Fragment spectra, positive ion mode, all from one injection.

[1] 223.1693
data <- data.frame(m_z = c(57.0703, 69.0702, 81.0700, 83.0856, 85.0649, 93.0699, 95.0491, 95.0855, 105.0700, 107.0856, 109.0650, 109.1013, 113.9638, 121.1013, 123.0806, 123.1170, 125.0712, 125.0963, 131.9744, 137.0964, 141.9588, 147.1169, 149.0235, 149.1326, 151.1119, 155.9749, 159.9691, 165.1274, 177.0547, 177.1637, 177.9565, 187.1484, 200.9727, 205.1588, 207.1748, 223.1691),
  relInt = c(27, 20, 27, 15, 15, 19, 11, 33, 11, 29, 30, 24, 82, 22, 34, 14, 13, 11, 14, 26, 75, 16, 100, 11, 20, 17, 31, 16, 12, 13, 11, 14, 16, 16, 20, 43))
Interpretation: Ion C14H23O2+, likely [M+H]+ of C14H22O2; structure open. RT 269 s.
Peak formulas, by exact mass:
  223.1691 C14H23O2+ (precursor)
  205.1588 C14H21O+ loss of H2O
  187.1484 C14H19+ loss of 2 H2O
  177.1637 C13H21+ loss of CH2O2
  165.1274 C11H17O+ loss of C3H6O
  151.1119 C10H15O+ loss of C4H8O
  149.1326 C11H17+ loss of C3H6O2
  147.1169 C11H15+ loss of C3H8O2
  137.0964 C9H13O+ loss of C5H10O
  125.0963 C8H13O+ loss of C6H10O
  123.1170 C9H15+
  123.0806 C8H11O+
  121.1013 C9H13+
  109.1013 C8H13+
  109.0650 C7H9O+
  107.0856 C8H11+
  105.0700 C8H9+
  95.0855 C7H11+
  95.0491 C6H7O+
  93.0699 C7H9+
  85.0649 C5H9O+
  83.0856 C6H11+
  81.0700 C6H9+
  69.0702 C5H9+
  57.0703 C4H9+

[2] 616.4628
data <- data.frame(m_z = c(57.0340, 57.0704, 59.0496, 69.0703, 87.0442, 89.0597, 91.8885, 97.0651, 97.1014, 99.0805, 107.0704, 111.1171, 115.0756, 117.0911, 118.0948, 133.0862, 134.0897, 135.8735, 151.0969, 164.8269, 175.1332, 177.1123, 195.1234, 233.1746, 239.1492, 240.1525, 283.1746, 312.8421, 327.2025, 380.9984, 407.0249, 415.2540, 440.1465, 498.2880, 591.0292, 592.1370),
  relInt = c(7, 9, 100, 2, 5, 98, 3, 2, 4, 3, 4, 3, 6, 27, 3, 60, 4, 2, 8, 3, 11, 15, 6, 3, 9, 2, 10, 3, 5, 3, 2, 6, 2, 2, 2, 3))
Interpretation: Ion C30H66NO11+, likely [M+NH4]+ of C30H62O11; structure open. RT 270 s.
Peak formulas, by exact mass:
  415.2540 C18H39O10+
  327.2025 C14H31O8+
  283.1746 C12H27O7+
  239.1492 C10H23O6+
  195.1234 C8H19O5+
  177.1123 C8H17O4+
  175.1332 C9H19O3+
  151.0969 C6H15O4+
  133.0862 C6H13O3+
  117.0911 C6H13O2+
  115.0756 C6H11O2+
  97.1014 C7H13+
  89.0597 C4H9O2+
  87.0442 C4H7O2+
  59.0496 C3H7O+
  57.0704 C4H9+
  57.0340 C3H5O+

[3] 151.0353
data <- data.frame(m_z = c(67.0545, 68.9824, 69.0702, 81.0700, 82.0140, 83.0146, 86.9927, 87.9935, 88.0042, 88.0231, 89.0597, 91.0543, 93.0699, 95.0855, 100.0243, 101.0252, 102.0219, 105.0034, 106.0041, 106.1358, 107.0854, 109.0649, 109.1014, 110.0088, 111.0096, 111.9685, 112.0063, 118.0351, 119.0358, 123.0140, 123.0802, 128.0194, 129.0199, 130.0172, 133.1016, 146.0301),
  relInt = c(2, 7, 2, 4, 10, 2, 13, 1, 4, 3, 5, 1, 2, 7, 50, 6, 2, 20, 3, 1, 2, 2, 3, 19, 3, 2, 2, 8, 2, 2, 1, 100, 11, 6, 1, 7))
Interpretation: Reads as magnesium adduct ion (MgC5H7N2O2+). RT 271 s.

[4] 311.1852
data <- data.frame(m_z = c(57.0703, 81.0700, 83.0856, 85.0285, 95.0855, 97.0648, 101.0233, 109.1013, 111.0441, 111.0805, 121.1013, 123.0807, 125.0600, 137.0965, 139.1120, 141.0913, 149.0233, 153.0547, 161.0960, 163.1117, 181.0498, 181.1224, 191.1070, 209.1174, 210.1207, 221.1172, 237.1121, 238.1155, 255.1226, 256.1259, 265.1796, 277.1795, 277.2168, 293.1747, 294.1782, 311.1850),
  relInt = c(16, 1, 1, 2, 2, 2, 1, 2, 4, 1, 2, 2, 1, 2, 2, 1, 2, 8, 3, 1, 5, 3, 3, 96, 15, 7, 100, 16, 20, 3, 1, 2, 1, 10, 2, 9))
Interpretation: Ion C17H27O5+, likely [M+H]+ of C17H26O5; structure open. RT 274 s.
Peak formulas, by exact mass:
  311.1850 C17H27O5+ (precursor)
  293.1747 C17H25O4+ loss of H2O
  255.1226 C13H19O5+ loss of C4H8
  237.1121 C13H17O4+ loss of C4H10O
  221.1172 C13H17O3+ loss of C4H10O2
  209.1174 C12H17O3+
  181.0498 C9H9O4+
  153.0547 C8H9O3+
  57.0703 C4H9+

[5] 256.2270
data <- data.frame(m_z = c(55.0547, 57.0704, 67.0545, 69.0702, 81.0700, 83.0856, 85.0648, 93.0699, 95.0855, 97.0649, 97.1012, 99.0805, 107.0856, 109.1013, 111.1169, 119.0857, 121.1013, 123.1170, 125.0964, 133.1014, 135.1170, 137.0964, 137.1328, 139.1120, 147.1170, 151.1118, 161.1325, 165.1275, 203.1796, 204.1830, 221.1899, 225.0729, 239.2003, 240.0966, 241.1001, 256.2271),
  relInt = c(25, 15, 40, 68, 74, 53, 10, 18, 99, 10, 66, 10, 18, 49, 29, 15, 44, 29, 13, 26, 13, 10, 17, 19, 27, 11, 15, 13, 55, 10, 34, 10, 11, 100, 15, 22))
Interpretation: Composition C15H30NO2+; not identified further. RT 283 s.
Peak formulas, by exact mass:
  256.2271 C15H30NO2+ (precursor)
  239.2003 C15H27O2+ loss of NH3
  221.1899 C15H25O+ loss of H2O + NH3
  203.1796 C15H23+ loss of 2 H2O + NH3
  161.1325 C12H17+ loss of C3H13NO2
  139.1120 C9H15O+
  137.1328 C10H17+
  137.0964 C9H13O+
  135.1170 C10H15+
  133.1014 C10H13+
  125.0964 C8H13O+
  123.1170 C9H15+
  121.1013 C9H13+
  119.0857 C9H11+
  111.1169 C8H15+
  109.1013 C8H13+
  107.0856 C8H11+
  99.0805 C6H11O+
  97.1012 C7H13+
  97.0649 C6H9O+
  95.0855 C7H11+
  93.0699 C7H9+
  85.0648 C5H9O+
  83.0856 C6H11+
  81.0700 C6H9+
  69.0702 C5H9+
  67.0545 C5H7+
  57.0704 C4H9+
  55.0547 C4H7+

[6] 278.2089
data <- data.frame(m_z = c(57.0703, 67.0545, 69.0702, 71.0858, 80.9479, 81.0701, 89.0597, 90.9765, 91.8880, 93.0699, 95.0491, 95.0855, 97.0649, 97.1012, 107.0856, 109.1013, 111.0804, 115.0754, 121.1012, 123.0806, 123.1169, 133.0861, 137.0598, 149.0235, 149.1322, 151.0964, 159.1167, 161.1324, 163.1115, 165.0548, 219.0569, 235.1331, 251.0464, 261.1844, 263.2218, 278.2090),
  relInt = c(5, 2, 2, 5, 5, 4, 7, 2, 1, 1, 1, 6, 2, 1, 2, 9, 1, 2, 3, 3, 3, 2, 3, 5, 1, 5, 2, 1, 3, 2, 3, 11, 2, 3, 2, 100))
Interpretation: Composition C15H29NNaO2+; not identified further. This ion alone may not settle the call. RT 284 s.
Peak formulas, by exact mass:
  278.2090 C15H29NNaO2+ (precursor)
  161.1324 C12H17+
  159.1167 C12H15+
  149.1322 C11H17+
  123.1169 C9H15+
  123.0806 C8H11O+
  121.1012 C9H13+
  115.0754 C6H11O2+
  111.0804 C7H11O+
  109.1013 C8H13+
  107.0856 C8H11+
  97.1012 C7H13+
  97.0649 C6H9O+
  95.0855 C7H11+
  95.0491 C6H7O+
  93.0699 C7H9+
  81.0701 C6H9+
  71.0858 C5H11+
  69.0702 C5H9+
  67.0545 C5H7+
  57.0703 C4H9+

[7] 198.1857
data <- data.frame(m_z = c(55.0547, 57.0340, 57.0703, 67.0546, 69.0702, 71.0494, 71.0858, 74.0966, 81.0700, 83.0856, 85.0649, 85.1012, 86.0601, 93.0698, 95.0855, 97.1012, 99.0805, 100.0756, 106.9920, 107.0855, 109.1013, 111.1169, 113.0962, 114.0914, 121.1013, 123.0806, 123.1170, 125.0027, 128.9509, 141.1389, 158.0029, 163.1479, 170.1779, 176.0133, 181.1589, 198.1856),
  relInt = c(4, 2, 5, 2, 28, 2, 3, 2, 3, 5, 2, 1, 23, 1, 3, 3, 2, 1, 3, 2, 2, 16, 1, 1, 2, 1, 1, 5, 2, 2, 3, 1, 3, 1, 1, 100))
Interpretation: Ion C12H24NO+, likely [M+H]+ of C12H23NO; structure open. RT 284 s.
Peak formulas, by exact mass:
  198.1856 C12H24NO+ (precursor)
  181.1589 C12H21O+ loss of NH3
  163.1479 C12H19+ loss of H2O + NH3
  123.1170 C9H15+ loss of C3H9NO
  121.1013 C9H13+ loss of C3H11NO
  113.0962 C7H13O+ loss of C5H11N
  111.1169 C8H15+ loss of C4H9NO
  109.1013 C8H13+ loss of C4H11NO
  107.0855 C8H11+ loss of C4H13NO
  99.0805 C6H11O+ loss of C6H13N
  97.1012 C7H13+
  95.0855 C7H11+
  93.0698 C7H9+
  86.0601 C4H8NO+
  85.0649 C5H9O+
  83.0856 C6H11+
  81.0700 C6H9+
  74.0966 C4H12N+
  71.0858 C5H11+
  71.0494 C4H7O+
  69.0702 C5H9+
  67.0546 C5H7+
  57.0703 C4H9+
  57.0340 C3H5O+
  55.0547 C4H7+

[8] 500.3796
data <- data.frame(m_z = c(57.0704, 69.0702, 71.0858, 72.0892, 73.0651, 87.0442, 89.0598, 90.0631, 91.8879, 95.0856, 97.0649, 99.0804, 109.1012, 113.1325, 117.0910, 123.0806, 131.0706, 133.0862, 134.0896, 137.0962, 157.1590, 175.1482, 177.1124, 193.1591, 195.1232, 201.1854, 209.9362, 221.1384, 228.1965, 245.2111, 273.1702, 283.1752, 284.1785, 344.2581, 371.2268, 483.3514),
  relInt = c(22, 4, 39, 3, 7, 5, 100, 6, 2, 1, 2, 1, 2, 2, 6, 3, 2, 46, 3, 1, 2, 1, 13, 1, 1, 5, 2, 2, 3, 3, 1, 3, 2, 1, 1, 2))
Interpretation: [M+NH4]+ of C24H50O9; best candidate, uncertain: CCCCCCCCOCCOCCOCCOCCOCCOCCOCCOCCO. RT 285 s.
Possible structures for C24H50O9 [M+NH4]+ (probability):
  64% CCCCCCCCOCCOCCOCCOCCOCCOCCOCCOCCO
  36% not listed
Peak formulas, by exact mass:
  201.1854 C12H25O2+
  177.1124 C8H17O4+
  133.0862 C6H13O3+
  117.0910 C6H13O2+
  89.0598 C4H9O2+
  87.0442 C4H7O2+
  73.0651 C4H9O+
  71.0858 C5H11+
  69.0702 C5H9+
  57.0704 C4H9+

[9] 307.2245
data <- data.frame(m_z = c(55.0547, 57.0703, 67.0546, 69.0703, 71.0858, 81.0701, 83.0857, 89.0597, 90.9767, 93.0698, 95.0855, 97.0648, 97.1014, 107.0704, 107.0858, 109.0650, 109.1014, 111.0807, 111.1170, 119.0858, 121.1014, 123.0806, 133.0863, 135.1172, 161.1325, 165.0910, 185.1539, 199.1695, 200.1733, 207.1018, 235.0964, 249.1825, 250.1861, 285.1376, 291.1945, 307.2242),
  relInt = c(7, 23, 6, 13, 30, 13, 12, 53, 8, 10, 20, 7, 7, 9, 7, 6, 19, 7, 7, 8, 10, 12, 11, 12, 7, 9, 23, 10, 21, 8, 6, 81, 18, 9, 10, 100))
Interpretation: Best ion formula, uncertain: C17H32NaO3+. May be an in-source fragment. RT 286 s.
Peak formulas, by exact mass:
  307.2242 C17H32NaO3+ (precursor)
  249.1825 C14H26NaO2+ loss of C3H6O
  199.1695 C12H23O2+
  185.1539 C11H21O2+
  161.1325 C12H17+
  135.1172 C10H15+
  123.0806 C8H11O+
  121.1014 C9H13+
  119.0858 C9H11+
  111.1170 C8H15+
  111.0807 C7H11O+
  109.1014 C8H13+
  109.0650 C7H9O+
  107.0858 C8H11+
  107.0704 C4H11O3+
  97.1014 C7H13+
  97.0648 C6H9O+
  95.0855 C7H11+
  93.0698 C7H9+
  83.0857 C6H11+
  81.0701 C6H9+
  71.0858 C5H11+
  69.0703 C5H9+
  67.0546 C5H7+
  57.0703 C4H9+
  55.0547 C4H7+

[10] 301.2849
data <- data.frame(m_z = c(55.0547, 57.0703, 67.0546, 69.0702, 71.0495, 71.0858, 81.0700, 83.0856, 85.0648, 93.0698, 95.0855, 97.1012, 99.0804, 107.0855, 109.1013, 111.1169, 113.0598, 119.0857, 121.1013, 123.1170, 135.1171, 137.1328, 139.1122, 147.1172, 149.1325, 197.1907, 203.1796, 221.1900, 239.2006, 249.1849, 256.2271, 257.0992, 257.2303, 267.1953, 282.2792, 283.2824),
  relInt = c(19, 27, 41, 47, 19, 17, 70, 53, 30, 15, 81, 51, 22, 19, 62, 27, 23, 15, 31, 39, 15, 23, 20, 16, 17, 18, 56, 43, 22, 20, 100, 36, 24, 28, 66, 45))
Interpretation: [M+H]+ of C17H36N2O2; a weak lead is lauramidopropyl dimethylamine oxide, CCCCCCCCCCCC(=O)NCCC[N+](C)(C)[O-] or something close to it. A better scan would help confirm this. RT 287 s.
Possible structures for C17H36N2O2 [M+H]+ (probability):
  70% lauramidopropyl dimethylamine oxide, CCCCCCCCCCCC(=O)NCCC[N+](C)(C)[O-]
  30% not listed
Peak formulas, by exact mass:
  256.2271 C15H30NO2+ loss of C2H7N
  197.1907 C13H25O+
  149.1325 C11H17+
  147.1172 C11H15+
  139.1122 C9H15O+
  137.1328 C10H17+
  135.1171 C10H15+
  123.1170 C9H15+
  121.1013 C9H13+
  119.0857 C9H11+
  113.0598 C6H9O2+
  111.1169 C8H15+
  109.1013 C8H13+
  107.0855 C8H11+
  99.0804 C6H11O+
  97.1012 C7H13+
  95.0855 C7H11+
  93.0698 C7H9+
  85.0648 C5H9O+
  83.0856 C6H11+
  81.0700 C6H9+
  71.0858 C5H11+
  71.0495 C4H7O+
  69.0702 C5H9+
  67.0546 C5H7+
  57.0703 C4H9+
  55.0547 C4H7+

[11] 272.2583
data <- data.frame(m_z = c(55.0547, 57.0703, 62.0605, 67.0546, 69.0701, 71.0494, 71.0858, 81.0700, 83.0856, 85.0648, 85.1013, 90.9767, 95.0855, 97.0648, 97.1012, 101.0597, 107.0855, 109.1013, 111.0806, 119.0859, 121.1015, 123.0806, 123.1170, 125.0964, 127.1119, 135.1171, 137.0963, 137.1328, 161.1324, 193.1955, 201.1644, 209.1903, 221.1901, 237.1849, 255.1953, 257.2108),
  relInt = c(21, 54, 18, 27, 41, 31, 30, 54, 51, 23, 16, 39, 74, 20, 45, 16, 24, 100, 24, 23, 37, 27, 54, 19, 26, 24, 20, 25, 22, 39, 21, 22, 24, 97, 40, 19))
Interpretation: Ion C16H34NO2+, likely [M+NH4]+ of C16H30O2; structure open. RT 288 s.
Peak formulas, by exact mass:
  209.1903 C14H25O+ loss of C2H9NO
  193.1955 C14H25+ loss of C2H9NO2
  137.1328 C10H17+
  137.0963 C9H13O+
  135.1171 C10H15+
  127.1119 C8H15O+
  125.0964 C8H13O+
  123.1170 C9H15+
  123.0806 C8H11O+
  121.1015 C9H13+
  119.0859 C9H11+
  111.0806 C7H11O+
  109.1013 C8H13+
  107.0855 C8H11+
  101.0597 C5H9O2+
  97.1012 C7H13+
  97.0648 C6H9O+
  95.0855 C7H11+
  85.1013 C6H13+
  85.0648 C5H9O+
  83.0856 C6H11+
  81.0700 C6H9+
  71.0858 C5H11+
  71.0494 C4H7O+
  69.0701 C5H9+
  67.0546 C5H7+
  57.0703 C4H9+
  55.0547 C4H7+

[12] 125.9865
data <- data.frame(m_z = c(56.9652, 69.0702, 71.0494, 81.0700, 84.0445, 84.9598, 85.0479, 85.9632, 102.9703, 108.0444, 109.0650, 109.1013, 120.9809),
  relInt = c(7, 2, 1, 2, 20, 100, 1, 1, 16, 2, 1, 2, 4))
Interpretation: Reads as calcium adduct ion (CaC3H4NO2+). RT 291 s.

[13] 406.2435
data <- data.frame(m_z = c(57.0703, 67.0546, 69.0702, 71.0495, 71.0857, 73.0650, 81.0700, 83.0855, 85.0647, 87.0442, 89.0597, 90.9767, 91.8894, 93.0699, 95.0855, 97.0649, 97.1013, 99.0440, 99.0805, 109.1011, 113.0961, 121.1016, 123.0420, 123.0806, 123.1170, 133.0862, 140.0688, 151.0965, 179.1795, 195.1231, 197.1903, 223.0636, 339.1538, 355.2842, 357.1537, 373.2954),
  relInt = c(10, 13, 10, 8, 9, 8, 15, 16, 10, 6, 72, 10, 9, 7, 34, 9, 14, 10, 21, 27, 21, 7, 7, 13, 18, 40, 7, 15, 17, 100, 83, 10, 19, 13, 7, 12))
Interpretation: Ion C19H36NO8+, likely [M+NH4]+ of C19H32O8; structure open. RT 292 s.
Peak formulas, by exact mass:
  197.1903 C13H25O+
  195.1231 C8H19O5+
  179.1795 C13H23+
  151.0965 C6H15O4+
  133.0862 C6H13O3+
  123.1170 C9H15+
  123.0806 C8H11O+
  121.1016 C9H13+
  113.0961 C7H13O+
  109.1011 C8H13+
  99.0805 C6H11O+
  99.0440 C5H7O2+
  97.1013 C7H13+
  97.0649 C6H9O+
  95.0855 C7H11+
  93.0699 C7H9+
  89.0597 C4H9O2+
  87.0442 C4H7O2+
  85.0647 C5H9O+
  83.0855 C6H11+
  81.0700 C6H9+
  73.0650 C4H9O+
  71.0857 C5H11+
  71.0495 C4H7O+
  69.0702 C5H9+
  67.0546 C5H7+
  57.0703 C4H9+

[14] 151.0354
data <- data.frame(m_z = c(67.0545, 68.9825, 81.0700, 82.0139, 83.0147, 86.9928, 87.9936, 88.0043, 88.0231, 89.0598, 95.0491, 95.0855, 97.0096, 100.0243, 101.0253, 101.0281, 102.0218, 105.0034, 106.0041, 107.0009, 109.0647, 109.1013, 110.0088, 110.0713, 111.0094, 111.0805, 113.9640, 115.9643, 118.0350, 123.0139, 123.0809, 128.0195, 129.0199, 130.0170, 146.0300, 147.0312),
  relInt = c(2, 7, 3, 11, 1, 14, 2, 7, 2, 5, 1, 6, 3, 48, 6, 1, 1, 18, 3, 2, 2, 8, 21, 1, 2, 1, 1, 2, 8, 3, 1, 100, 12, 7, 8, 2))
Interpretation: Reads as magnesium adduct ion (MgC5H7N2O2+). RT 296 s.

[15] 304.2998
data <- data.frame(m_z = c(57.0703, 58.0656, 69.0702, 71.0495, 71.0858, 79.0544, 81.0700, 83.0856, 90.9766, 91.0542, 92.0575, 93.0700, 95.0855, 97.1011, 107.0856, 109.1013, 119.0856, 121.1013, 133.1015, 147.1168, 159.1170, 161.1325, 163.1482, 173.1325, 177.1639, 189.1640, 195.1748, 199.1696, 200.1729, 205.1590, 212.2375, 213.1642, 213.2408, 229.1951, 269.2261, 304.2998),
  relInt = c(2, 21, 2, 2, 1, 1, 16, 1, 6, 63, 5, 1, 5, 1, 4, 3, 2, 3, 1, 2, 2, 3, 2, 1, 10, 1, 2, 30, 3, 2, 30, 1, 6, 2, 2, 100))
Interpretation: Likely Benzododecinium, CCCCCCCCCCCC[N+](C)(C)Cc1ccccc1 or a close isomer (C21H38N, [M]+). Class: Benzene and substituted derivatives. A better scan would help confirm this. RT 299 s.
Possible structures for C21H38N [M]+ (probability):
  82% Benzododecinium, CCCCCCCCCCCC[N+](C)(C)Cc1ccccc1
  18% not listed
Peak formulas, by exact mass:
  304.2998 C21H38N+ (precursor)
  212.2375 C14H30N+ loss of C7H8
  177.1639 C13H21+
  161.1325 C12H17+
  121.1013 C9H13+
  109.1013 C8H13+
  107.0856 C8H11+
  95.0855 C7H11+
  91.0542 C7H7+
  81.0700 C6H9+
  58.0656 C3H8N+

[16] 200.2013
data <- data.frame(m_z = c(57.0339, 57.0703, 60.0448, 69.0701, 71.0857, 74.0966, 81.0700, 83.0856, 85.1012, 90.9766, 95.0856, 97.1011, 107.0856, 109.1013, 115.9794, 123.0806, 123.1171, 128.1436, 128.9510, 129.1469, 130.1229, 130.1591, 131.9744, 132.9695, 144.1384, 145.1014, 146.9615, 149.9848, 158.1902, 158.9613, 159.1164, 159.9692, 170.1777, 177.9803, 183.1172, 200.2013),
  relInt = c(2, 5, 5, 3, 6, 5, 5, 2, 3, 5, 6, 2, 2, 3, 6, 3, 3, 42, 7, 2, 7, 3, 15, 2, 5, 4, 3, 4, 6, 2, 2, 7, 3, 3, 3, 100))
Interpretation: Best ion formula, uncertain: C12H26NO+. RT 300 s.
Peak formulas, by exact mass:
  200.2013 C12H26NO+ (precursor)
  158.1902 C10H24N+ loss of C2H2O
  144.1384 C8H18NO+ loss of C4H8
  130.1591 C8H20N+ loss of C4H6O
  130.1229 C7H16NO+ loss of C5H10
  128.1436 C8H18N+ loss of C4H8O
  123.1171 C9H15+ loss of C3H11NO
  109.1013 C8H13+ loss of C4H13NO
  97.1011 C7H13+
  95.0856 C7H11+
  85.1012 C6H13+
  81.0700 C6H9+
  74.0966 C4H12N+
  71.0857 C5H11+
  69.0701 C5H9+
  60.0448 C2H6NO+
  57.0703 C4H9+
  57.0339 C3H5O+

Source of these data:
Instrument: Q Exactive
Sample metadata: run type: blank
Title: Schizophrenia and aging study
Repository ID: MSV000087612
